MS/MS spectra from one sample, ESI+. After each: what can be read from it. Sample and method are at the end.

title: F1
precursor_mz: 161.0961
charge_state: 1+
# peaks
56.965 <11>
69.070 <18> [C5H9+ (loss of C6H4O)]
84.960 <100>
91.054 <13> [C7H7+ (loss of C4H6O)]
102.970 <23>
117.070 <15> [C9H9+ (loss of C2H4O)]
120.981 <10>
128.062 <29> [C10H8+•]
129.070 <71> [C10H9+ (loss of CH4O)]
131.086 <66> [C10H11+ (loss of CH2O)]
138.034 <12>
143.086 <48> [C11H11+ (loss of H2O)]
143.997 <11>
161.096 <36> [C11H13O+ (precursor)]
Interpretation: Composition C11H13O+; not identified further. May be an in-source fragment. Confidence 1.00. tR 200 s.

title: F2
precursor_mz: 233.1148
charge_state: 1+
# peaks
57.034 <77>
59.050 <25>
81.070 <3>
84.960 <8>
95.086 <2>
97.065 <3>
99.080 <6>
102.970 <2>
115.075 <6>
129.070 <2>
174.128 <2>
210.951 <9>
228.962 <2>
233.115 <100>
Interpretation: Likely inorganic or metal-containing ion. This scan alone may not settle the call. Confidence 0.78. tR 190 s.

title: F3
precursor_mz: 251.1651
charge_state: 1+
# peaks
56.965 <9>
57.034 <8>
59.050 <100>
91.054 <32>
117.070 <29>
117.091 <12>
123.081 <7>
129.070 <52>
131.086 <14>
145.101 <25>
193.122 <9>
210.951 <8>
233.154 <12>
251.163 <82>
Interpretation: Mass differences fit H2O to 233.154. Formula candidates: C15H23O3+, score 0.84. Assuming C15H23O3+: peaks explained: 233.154 C15H21O2+, 193.122 C12H17O2+, 145.101 C11H13+, 131.086 C10H11+, 129.070 C10H9+, 123.081 C8H11O+, 117.091 C6H13O2+, 117.070 C9H9+, 91.054 C7H7+, 59.050 C3H7O+, 57.034 C3H5O+. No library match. tR 205 s.

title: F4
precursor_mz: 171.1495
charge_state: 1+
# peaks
55.055 <12> [C4H7+]
69.070 <7> [C5H9+]
72.045 <48> [C3H6NO+ (loss of C6H13N)]
83.086 <21> [C6H11+ (loss of C3H8N2O)]
88.953 <73>
89.071 <71> [C3H9N2O+ (loss of C6H10)]
106.963 <19>
124.974 <11>
125.961 <7>
129.070 <6>
130.967 <12>
148.019 <7>
148.977 <31>
171.149 <100> [C9H19N2O+ (precursor)]
Interpretation: Composition C9H19N2O+; not identified further. Confidence 0.96. tR 204 s.
Chance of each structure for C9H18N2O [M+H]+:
- 37% 3-Cyclohexyl-1,1-dimethylurea, CN(C)C(=O)NC1CCCCC1
- 63% something else

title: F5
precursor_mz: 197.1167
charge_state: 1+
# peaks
81.070 <23> [C6H9+]
93.070 <40> [C7H9+]
95.086 <26> [C7H11+]
107.086 <43> [C8H11+ (loss of C3H6O3)]
113.964 <54>
121.101 <23> [C9H13+ (loss of C2H4O3)]
131.975 <38>
133.101 <34> [C10H13+ (loss of CH2O2 + H2O)]
135.117 <43> [C10H15+ (loss of CH2O3)]
137.060 <23> [C8H9O2+ (loss of C3H8O)]
139.112 <19> [C9H15O+ (loss of C2H2O2)]
161.097 <38> [C11H13O+ (loss of 2 H2O)]
179.107 <100> [C11H15O2+ (loss of H2O)]
197.116 <88> [C11H17O3+ (precursor)]
Interpretation: [M+H]+ of C11H16O3; best candidate, uncertain: Loliolide, CC1(C)CC(O)CC2(C)OC(=O)C=C12. Confidence 0.58. tR 201 s.
Chance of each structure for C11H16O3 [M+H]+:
- 58% Loliolide, CC1(C)CC(O)CC2(C)OC(=O)C=C12
- 6% 9-ethyl-9-hydroxy-4-oxatricyclo[5.2.1.02,6]decan-3-one, CCC1(O)CC2CC1C1C(=O)OCC21
- 5% 9-ethyl-8-hydroxy-4-oxatricyclo[5.2.1.02,6]decan-3-one, CCC1C(O)C2CC1C1C(=O)OCC21
- 5% 8-ethyl-9-hydroxy-4-oxatricyclo[5.2.1.02,6]decan-3-one, CCC1C(O)C2CC1C1COC(=O)C21
- 5% 8-hydroxy-5,5-dimethyl-4-oxatricyclo[5.2.1.02,6]decan-3-one, CC1(C)OC(=O)C2C3CC(O)C(C3)C21
- 21% something else

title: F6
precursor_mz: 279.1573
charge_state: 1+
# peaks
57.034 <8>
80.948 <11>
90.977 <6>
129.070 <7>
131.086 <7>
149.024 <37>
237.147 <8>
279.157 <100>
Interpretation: Mass differences fit C2H2O to 237.147. Small ions: 131.086 C10H11+, 57.034 C3H5O+. Formula: undetermined. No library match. tR 191 s.

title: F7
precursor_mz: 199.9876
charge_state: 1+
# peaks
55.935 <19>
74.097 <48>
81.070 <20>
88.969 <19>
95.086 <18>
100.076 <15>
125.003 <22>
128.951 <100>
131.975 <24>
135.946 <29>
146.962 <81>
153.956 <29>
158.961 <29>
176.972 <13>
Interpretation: Probably not a sample metabolite as such: iron adduct ion, FeC5H8N2O3+. Confidence 0.96. tR 194 s.

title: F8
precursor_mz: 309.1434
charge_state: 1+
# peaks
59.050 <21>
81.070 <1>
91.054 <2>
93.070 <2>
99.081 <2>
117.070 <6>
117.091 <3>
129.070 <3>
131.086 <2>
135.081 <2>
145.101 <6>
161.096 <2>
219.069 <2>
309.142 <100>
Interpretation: Small ions: 145.101 C11H13+, 135.081 C9H11O+, 131.086 C10H11+, 129.070 C10H9+, 117.091 C6H13O2+, 117.070 C9H9+, 99.081 C6H11O+, 93.070 C7H9+, 91.054 C7H7+, 81.070 C6H9+, 59.050 C3H7O+. Formula candidates: C15H21N2O5+, score 0.25. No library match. tR 210 s.

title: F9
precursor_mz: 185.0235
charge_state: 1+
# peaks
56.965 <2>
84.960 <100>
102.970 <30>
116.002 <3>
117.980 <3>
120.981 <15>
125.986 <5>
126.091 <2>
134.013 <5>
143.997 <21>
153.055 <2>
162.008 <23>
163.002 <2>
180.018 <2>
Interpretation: Probably not a sample metabolite as such: calcium adduct ion, CaC5H9N2O3+. Confidence 0.93. tR 207 s.

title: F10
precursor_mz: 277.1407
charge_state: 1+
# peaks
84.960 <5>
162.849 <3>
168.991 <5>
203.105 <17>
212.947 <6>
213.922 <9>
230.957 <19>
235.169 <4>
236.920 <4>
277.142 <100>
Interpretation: Tentative composition C14H22NaO4+. Another ion of the same compound would help confirm this. tR 180 s.

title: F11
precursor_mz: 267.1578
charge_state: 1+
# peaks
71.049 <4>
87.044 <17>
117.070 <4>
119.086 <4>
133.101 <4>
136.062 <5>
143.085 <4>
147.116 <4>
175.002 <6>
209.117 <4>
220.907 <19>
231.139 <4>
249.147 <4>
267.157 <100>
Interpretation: Mass differences fit H2O to 249.147. Small ions: 147.116 C11H15+, 133.101 C10H13+, 119.086 C9H11+, 117.070 C9H9+, 87.044 C4H7O2+, 71.049 C4H7O+. Formula: undetermined. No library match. tR 181 s.

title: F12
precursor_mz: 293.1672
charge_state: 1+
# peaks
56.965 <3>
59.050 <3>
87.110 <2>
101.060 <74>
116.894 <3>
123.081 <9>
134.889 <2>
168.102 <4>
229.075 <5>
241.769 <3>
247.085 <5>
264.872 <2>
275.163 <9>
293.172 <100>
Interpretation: Small ions: 123.081 C8H11O+. Formula: undetermined. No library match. tR 191 s.

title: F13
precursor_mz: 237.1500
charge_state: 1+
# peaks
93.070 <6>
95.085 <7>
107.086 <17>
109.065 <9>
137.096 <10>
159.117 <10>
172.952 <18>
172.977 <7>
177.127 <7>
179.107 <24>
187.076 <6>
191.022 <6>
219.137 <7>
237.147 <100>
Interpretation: Small ions: 159.117 C12H15+, 107.086 C8H11+, 95.085 C7H11+, 93.070 C7H9+. Formula: undetermined. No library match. tR 182 s.

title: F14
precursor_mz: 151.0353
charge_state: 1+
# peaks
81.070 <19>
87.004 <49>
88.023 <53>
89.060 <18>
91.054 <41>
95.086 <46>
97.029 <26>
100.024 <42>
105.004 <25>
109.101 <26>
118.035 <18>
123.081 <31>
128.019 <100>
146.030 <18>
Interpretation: Small ions: 97.029 C5H5O2+. Formula: undetermined. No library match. tR 209 s.

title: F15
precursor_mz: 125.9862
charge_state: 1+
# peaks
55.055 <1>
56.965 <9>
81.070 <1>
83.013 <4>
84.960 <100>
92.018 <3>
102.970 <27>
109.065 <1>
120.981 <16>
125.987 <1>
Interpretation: Probably not a sample metabolite as such: calcium adduct ion, CaC3H4NO2+. Confidence 0.65. tR 209 s.

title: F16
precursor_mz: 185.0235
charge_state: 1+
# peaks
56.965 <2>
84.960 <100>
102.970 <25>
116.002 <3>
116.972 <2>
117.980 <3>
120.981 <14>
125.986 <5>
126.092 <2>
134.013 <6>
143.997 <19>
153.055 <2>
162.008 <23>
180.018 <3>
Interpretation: Probably not a sample metabolite as such: calcium adduct ion, CaC5H9N2O3+. Confidence 0.93. tR 197 s.

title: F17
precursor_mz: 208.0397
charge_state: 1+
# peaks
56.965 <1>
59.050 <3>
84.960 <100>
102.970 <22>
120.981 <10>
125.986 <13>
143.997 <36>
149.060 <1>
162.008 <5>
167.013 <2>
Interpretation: Probably not a sample metabolite as such: calcium adduct ion, CaC7H10N3O2+. Confidence 0.80. tR 206 s.

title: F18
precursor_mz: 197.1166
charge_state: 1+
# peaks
81.070 <19> [C6H9+]
93.070 <46> [C7H9+]
95.086 <17> [C7H11+]
107.086 <45> [C8H11+ (loss of C3H6O3)]
109.102 <19> [C8H13+ (loss of C3H4O3)]
113.964 <64>
121.101 <23> [C9H13+ (loss of C2H4O3)]
131.974 <35>
133.101 <37> [C10H13+ (loss of CH2O2 + H2O)]
135.117 <47> [C10H15+ (loss of CH2O3)]
151.039 <21>
161.096 <30> [C11H13O+ (loss of 2 H2O)]
179.107 <100> [C11H15O2+ (loss of H2O)]
197.117 <74> [C11H17O3+ (precursor)]
Interpretation: Tentative composition C11H17O3+. Confidence 0.83. tR 187 s.
Chance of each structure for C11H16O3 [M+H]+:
- 11% Loliolide, CC1(C)CC(O)CC2(C)OC(=O)C=C12
- 89% something else

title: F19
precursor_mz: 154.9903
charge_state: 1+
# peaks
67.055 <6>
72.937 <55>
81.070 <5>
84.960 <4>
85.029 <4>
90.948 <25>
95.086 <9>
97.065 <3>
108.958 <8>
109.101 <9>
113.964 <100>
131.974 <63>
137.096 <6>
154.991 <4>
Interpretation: Likely inorganic or metal-containing ion. Confidence 0.80. tR 193 s.

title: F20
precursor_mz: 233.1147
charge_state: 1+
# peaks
57.034 <9> [C3H5O+]
84.960 <14>
91.054 <20> [C7H7+]
106.086 <6>
117.070 <29> [C9H9+]
129.070 <20> [C10H9+]
131.086 <5> [C10H11+]
147.081 <14> [C10H11O+ (loss of C2H7NaO2)]
155.086 <6> [C12H11+ (loss of H7NaO3)]
175.076 <6>
210.951 <17>
218.110 <6>
228.962 <8>
233.115 <100> [C12H18NaO3+ (precursor)]
Interpretation: Ion C12H18NaO3+, likely [M+Na]+ of C12H18O3; structure open. Another ion of the same compound would help confirm this. Confidence 0.84. tR 201 s.

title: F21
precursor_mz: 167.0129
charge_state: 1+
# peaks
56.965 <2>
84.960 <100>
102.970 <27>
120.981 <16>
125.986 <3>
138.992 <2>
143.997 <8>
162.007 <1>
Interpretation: Likely inorganic or metal-containing ion. Confidence 0.80. tR 191 s.

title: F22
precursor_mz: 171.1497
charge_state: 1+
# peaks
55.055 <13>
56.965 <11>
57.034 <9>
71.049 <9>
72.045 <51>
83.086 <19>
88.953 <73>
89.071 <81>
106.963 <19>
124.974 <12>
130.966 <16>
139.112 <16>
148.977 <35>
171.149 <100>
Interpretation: Composition C9H19N2O+; not identified further. tR 183 s.

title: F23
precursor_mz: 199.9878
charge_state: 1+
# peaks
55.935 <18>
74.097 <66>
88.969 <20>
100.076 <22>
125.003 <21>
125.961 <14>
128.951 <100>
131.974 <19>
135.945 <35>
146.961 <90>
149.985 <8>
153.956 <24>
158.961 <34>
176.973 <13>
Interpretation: Likely inorganic or metal-containing ion. Confidence 0.80. tR 205 s.

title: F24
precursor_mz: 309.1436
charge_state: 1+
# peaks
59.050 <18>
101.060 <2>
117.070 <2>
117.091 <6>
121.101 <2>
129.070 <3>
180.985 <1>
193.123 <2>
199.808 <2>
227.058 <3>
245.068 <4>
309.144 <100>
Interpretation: Small ions: 129.070 C10H9+, 121.101 C9H13+, 117.070 C9H9+, 59.050 C3H7O+. Formula candidates: C15H21N2O5+, score 0.26. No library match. tR 199 s.

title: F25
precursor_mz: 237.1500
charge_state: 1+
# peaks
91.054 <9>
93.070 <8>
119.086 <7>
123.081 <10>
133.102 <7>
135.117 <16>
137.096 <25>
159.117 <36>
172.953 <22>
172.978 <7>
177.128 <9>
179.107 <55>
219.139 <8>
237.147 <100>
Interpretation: Mass differences fit H2O to 219.139. Small ions: 159.117 C12H15+, 137.096 C9H13O+, 135.117 C10H15+, 133.102 C10H13+, 123.081 C8H11O+, 119.086 C9H11+, 93.070 C7H9+, 91.054 C7H7+. Possible markers: 91.054 (benzyl or tropylium). Formula: undetermined. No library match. tR 194 s.

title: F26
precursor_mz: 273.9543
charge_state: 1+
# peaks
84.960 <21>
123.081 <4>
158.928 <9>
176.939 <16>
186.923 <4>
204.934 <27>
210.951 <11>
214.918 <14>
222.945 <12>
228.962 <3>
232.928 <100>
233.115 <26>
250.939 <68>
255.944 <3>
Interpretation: Likely inorganic or metal-containing ion. Confidence 0.80. tR 183 s.

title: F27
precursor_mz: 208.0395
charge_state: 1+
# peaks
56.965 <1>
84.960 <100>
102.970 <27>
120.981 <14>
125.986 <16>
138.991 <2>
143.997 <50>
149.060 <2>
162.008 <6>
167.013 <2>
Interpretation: Probably not a sample metabolite as such: calcium adduct ion, CaC7H10N3O2+. Confidence 0.80. tR 196 s.

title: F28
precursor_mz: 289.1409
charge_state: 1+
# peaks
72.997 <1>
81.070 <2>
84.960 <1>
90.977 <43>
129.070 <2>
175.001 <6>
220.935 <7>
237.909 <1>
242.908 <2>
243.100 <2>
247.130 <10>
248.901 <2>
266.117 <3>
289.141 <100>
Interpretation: Tentative composition C15H22NaO4+. Another ion of the same compound would help confirm this. tR 204 s.

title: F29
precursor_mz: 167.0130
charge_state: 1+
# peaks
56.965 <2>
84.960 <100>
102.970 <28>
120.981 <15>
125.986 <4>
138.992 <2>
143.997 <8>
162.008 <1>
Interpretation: Likely inorganic or metal-containing ion. Confidence 0.80. tR 201 s.

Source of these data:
Sample origin: Homo sapiens
Instrument: Q Exactive
Sample: run type: standard; method: C18 positive ESI, Q Exactive; material: standard mix of compounds
Title: Amerindians UrbanizationGradient
